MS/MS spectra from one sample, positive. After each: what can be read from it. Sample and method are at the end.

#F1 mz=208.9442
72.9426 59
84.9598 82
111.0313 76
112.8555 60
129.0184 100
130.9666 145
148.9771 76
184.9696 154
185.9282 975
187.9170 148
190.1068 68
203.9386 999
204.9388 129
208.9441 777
Likely inorganic or metal-containing ion. RT = 9.4 min

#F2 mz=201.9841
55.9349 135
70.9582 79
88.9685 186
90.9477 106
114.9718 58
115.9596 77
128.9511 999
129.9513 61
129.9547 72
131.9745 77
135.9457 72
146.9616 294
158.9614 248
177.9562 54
Likely inorganic or metal-containing ion. RT = 8.6 min

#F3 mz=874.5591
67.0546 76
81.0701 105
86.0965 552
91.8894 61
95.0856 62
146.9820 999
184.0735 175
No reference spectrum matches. No formula scored well. Fragments with one fitting formula: 95.0856 C7H11+, 86.0965 C5H12N+, 81.0701 C6H9+, 67.0546 C5H7+. RT = 8.3 min

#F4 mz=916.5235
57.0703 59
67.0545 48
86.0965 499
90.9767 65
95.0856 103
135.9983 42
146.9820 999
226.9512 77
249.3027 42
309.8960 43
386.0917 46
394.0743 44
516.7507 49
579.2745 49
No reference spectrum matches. No formula scored well. Fragments with one fitting formula: 95.0856 C7H11+, 86.0965 C5H12N+, 57.0703 C4H9+. Commonly read as 86.0965 (leucine or isoleucine immonium), though other structures fit. RT = 8.3 min

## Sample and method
Source: Homo sapiens
MS platform: Q Exactive
Study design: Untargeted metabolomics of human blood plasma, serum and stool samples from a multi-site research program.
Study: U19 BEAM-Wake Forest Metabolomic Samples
